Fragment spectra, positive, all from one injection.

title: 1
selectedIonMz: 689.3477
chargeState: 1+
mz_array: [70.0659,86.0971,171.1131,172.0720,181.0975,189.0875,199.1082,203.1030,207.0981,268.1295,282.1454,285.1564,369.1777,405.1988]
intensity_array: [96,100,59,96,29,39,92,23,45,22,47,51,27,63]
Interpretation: Small ions: 172.0720 C6H10N3O3+, 86.0971 C5H12N+, 70.0659 C4H8N+. Often a marker: 86.0971 (leucine or isoleucine immonium), 70.0659 (proline immonium); isomers are possible. Formula: undetermined. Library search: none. Retention 483 s.

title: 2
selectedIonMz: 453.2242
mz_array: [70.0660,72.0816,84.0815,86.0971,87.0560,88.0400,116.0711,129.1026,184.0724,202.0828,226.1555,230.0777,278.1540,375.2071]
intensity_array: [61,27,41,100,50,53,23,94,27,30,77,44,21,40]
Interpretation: Small ions: 116.0711 C5H10NO2+, 88.0400 C3H6NO2+, 87.0560 C3H7N2O+, 86.0971 C5H12N+, 84.0815 C5H10N+, 72.0816 C4H10N+, 70.0660 C4H8N+. Often a marker: 84.0815 (lysine or pipecolate immonium), 70.0660 (proline immonium); isomers are possible. Formula: undetermined. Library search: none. Retention 496 s.

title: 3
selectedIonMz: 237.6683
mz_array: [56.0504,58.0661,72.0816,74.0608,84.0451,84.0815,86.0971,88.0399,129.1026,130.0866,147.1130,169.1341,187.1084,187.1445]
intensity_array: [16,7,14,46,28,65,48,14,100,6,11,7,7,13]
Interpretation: Formula: undetermined. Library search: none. Retention 490 s.

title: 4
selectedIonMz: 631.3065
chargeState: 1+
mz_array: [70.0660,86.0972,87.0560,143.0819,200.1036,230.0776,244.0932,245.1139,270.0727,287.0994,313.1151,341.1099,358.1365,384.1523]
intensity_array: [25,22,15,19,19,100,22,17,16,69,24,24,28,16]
annotation: ["C4H8N+","C5H12N+","C3H7N2O+","C6H11N2O2+","C8H14N3O3+","C8H12N3O5+","C9H14N3O5+","C10H17N2O5+","C10H12N3O6+",null,null,null,null,null]
Interpretation: Likely formula C25H42N8O11 ([M+H]+, ion C25H43N8O11+). (p = 0.77). Retention 497 s.

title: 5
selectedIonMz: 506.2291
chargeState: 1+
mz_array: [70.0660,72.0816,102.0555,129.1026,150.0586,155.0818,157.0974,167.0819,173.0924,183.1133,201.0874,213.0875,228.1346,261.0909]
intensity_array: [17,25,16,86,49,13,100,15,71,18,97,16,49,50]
annotation: ["C4H8N+","C4H10N+","C4H8NO2+","C6H13N2O+","C5H12NO2S+","C7H11N2O2+","C7H13N2O2+","C8H11N2O2+","C7H13N2O3+","C9H15N2O2+","C8H13N2O4+","C9H13N2O4+","C10H18N3O3+",null]
Interpretation: Likely formula C20H35N5O8S ([M+H]+, ion C20H36N5O8S+). This scan alone may not settle the call. (p = 0.91). Retention 494 s.

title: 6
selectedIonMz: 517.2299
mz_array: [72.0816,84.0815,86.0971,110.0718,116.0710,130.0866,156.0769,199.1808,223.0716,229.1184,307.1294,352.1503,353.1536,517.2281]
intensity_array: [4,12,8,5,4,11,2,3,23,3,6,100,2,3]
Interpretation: Small ions: 86.0971 C5H12N+, 84.0815 C5H10N+. Formula: undetermined. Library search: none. Retention 493 s.

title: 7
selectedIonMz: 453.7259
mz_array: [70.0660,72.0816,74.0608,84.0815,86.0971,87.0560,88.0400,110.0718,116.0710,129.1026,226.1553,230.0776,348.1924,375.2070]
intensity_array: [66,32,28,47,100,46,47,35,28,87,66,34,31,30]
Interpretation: Small ions: 116.0710 C5H10NO2+, 110.0718 C5H8N3+, 88.0400 C3H6NO2+, 87.0560 C3H7N2O+, 86.0971 C5H12N+, 84.0815 C5H10N+, 74.0608 C3H8NO+, 72.0816 C4H10N+, 70.0660 C4H8N+. Often a marker: 110.0718 (histidine immonium), 84.0815 (lysine or pipecolate immonium), 70.0660 (proline immonium); isomers are possible. Formula: undetermined. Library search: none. Retention 499 s.

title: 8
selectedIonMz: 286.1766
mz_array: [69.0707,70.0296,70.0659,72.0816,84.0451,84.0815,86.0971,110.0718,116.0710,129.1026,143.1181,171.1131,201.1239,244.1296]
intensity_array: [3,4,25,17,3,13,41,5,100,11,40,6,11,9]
annotation: [null,null,"C4H8N+","C4H10N+",null,"C5H10N+","C5H12N+","C5H8N3+ (loss of C8H16O4)","C5H10NO2+ (loss of C8H14N2O2)","C6H13N2O+ (loss of C7H11NO3)","C7H15N2O+ (loss of C6H9NO3)","C8H15N2O2+ (loss of C5H9NO2)","C9H17N2O3+ (loss of C4H7NO)","C10H18N3O4+ (loss of C3H6)"]
Interpretation: Tentatively Gly-Ile-Pro, CCC(C)C(NC(=O)CN)C(=O)N1CCCC1C(=O)O or a related isomer (C13H23N3O4, [M+H]+). Likely class: Carboxylic acids and derivatives. (p = 0.52). Retention 486 s.
Ranked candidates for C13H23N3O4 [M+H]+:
- Gly-Ile-Pro, CCC(C)C(NC(=O)CN)C(=O)N1CCCC1C(=O)O 0.41
- Gly-Leu-Pro, CC(C)CC(NC(=O)CN)C(=O)N1CCCC1C(=O)O 0.07
- not listed 0.52

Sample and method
Source: Mus musculus
MS platform: Q-Exactive
Study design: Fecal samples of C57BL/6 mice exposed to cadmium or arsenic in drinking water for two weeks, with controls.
Run details: time: 2 weeks exposure; material: feces; strain: C57BL/6; medium: drinking water; method: nanoLC Q-Exactive positive DDA
Title: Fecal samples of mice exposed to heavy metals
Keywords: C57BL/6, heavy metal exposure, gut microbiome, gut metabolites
